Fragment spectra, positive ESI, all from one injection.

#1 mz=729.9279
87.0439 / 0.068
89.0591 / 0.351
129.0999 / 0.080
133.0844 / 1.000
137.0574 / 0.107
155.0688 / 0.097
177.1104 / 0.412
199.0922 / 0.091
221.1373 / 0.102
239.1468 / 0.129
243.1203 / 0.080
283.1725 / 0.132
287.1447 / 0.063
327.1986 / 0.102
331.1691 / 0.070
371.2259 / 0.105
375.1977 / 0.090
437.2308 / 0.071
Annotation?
Low-mass fragments fit 89.0591 C4H9O2+, 87.0439 C4H7O2+. Elutes at 271 s.

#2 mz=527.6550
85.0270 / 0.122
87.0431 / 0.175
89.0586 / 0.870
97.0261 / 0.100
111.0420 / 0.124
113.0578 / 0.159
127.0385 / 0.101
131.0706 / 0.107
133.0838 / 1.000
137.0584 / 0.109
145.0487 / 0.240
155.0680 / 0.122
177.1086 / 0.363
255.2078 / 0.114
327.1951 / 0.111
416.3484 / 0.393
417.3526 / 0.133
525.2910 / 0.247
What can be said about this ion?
Low-mass fragments fit 89.0586 C4H9O2+, 87.0431 C4H7O2+. Elutes at 276 s.

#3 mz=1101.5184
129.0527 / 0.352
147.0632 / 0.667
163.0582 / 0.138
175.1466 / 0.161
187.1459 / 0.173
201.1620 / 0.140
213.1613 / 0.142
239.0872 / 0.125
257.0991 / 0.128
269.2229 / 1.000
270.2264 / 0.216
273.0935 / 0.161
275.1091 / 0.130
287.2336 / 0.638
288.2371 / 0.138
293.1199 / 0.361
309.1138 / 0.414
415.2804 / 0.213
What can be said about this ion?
Tentatively C=CC(C)(CCC=C(CO)CCC=C(C)CCC=C(C)COC1OC(COC2OC(C)C(O)C(O)C2O)C(OC2OC(C)C(O)C(O)C2O)C(O)C1O)OC1OC(CO)C(OC2OC(CO)C(O)C(O)C2O)C(O)C1O or a related isomer (C50H84O26, [M+H]+). Likely class: Prenol lipids. A better scan would help confirm this. Elutes at 277 s.
Possible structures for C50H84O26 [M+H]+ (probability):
  C=CC(C)(CCC=C(CO)CCC=C(C)CCC=C(C)COC1OC(COC2OC(C)C(O)C(O)C2O)C(OC2OC(C)C(O)C(O)C2O)C(O)C1O)OC1OC(CO)C(OC2OC(CO)C(O)C(O)C2O)C(O)C1O: 7%
  C=CC(C)(CCC=C(C)CCC=C(C)C(O)CC=C(C)COC1OC(COC2OC(C)C(O)C(O)C2O)C(OC2OC(C)C(O)C(O)C2O)C(O)C1O)OC1OC(CO)C(O)C(O)C1OC1OC(CO)C(O)C(O)C1O: 5%
  Capsianoside III, C=CC(C)(CCC=C(C)CCC=C(C)CCC=C(C)COC1OC(CO)C(O)C(O)C1OC1OC(COC2OC(C)C(O)C(O)C2O)C(O)C(O)C1O)OC1OC(CO)C(O)C(O)C1OC1OC(CO)C(O)C(O)C1O: 3%
  none of these: 85%
Annotated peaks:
  415.2804 C26H39O4+
  287.2336 C20H31O+
  269.2229 C20H29+
  257.0991 C12H17O6+
  239.0872 C19H11+
  213.1613 C16H21+
  201.1620 C15H21+
  187.1459 C14H19+
  175.1466 C13H19+
  163.0582 C6H11O5+
  147.0632 C6H11O4+
  129.0527 C6H9O3+

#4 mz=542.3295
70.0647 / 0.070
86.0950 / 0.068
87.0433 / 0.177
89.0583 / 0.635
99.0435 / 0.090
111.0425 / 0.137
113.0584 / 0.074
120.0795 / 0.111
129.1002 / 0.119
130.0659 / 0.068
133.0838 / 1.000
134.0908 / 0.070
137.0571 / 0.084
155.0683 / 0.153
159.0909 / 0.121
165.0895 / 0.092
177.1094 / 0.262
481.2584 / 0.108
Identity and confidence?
Low-mass fragments fit 89.0583 C4H9O2+, 87.0433 C4H7O2+, 86.0950 C5H12N+, 70.0647 C4H8N+. Elutes at 278 s.

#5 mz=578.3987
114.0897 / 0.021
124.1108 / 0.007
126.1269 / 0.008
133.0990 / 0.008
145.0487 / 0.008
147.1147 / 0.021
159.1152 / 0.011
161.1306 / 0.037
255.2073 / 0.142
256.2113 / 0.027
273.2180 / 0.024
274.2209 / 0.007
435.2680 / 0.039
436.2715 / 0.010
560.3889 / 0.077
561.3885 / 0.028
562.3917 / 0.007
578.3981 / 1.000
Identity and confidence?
Likely CC1CCC2(NC1)OC1CC3C4CCC5CC(OC6OC(CO)C(O)C(O)C6O)CCC5(C)C4CCC3(C)C1C2C or a close isomer (C33H55NO7, [M+H]+). Likely class: Steroids and steroid derivatives. Elutes at 274 s.
Possible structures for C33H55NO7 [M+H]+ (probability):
  CC1CCC2(NC1)OC1CC3C4CCC5CC(OC6OC(CO)C(O)C(O)C6O)CCC5(C)C4CCC3(C)C1C2C: 71%
  none of these: 29%
Annotated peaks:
  578.3981 C33H56NO7+ precursor
  560.3889 C33H54NO6+ loss of H2O
  273.2180 C19H29O+
  255.2073 C19H27+
  161.1306 C12H17+
  159.1152 C12H15+
  147.1147 C11H15+
  145.0487 C6H9O4+
  126.1269 C8H16N+
  124.1108 C8H14N+
  114.0897 C6H12NO+

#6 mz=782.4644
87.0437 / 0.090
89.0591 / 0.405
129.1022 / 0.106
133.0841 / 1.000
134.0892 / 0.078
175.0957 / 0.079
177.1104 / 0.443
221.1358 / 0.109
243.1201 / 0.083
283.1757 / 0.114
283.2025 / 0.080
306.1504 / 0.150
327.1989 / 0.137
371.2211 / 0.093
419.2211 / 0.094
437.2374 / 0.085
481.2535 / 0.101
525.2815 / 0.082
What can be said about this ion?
Tentative composition C34H72NO18+. Elutes at 276 s.
Possible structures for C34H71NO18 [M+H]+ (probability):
  NOCCOCCOCCOCCOCCOCCOCCOCCOCCOCCOCCOCCOCCOCCOCCOCCOCCO: 30%
  none of these: 70%
Annotated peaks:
  419.2211 C27H31O4+
  371.2211 C23H31O4+
  327.1989 C14H31O8+
  306.1504 C20H20NO2+
  283.2025 C20H27O+
  283.1757 C12H27O7+
  243.1201 C12H19O5+
  221.1358 C10H21O5+
  177.1104 C8H17O4+
  175.0957 C8H15O4+
  133.0841 C6H13O3+
  89.0591 C4H9O2+
  87.0437 C4H7O2+

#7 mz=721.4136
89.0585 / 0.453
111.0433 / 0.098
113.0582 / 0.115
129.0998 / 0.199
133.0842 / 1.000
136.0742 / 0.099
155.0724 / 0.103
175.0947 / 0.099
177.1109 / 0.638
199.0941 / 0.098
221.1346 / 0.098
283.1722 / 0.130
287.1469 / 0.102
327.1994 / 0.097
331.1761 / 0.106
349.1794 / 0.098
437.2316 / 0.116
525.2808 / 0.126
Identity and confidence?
Low-mass fragments fit 89.0585 C4H9O2+. Elutes at 271 s.

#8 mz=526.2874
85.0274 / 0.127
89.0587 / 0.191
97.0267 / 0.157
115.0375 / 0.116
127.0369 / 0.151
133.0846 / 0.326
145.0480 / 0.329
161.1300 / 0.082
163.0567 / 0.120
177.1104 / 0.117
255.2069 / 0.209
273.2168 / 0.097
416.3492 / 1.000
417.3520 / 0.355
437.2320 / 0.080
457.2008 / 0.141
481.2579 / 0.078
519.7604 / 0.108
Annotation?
Tentative composition C29H40N3O6+. A better scan would help confirm this. Elutes at 274 s.
Possible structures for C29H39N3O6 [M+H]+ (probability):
  COc1ccc(C=CC(=O)NCCCCNCCCNC(=O)C=Cc2ccc(OC)c(OC)c2)cc1OC (in silico): 10%
  none of these: 90%
Annotated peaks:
  437.2320 C27H33O5+ loss of C2H7N3O
  273.2168 C14H29N2O3+
  255.2069 C14H27N2O2+
  161.1300 C7H17N2O2+
  85.0274 C4H5O2+

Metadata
Source given for the study: food metagenome
Mass spectrometer: maXis
This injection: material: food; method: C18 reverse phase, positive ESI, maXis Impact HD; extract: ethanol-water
Study: GFOP - Food - Plate1-26;28
Tags: Food, Global FoodOmics, GFOP, Beverage
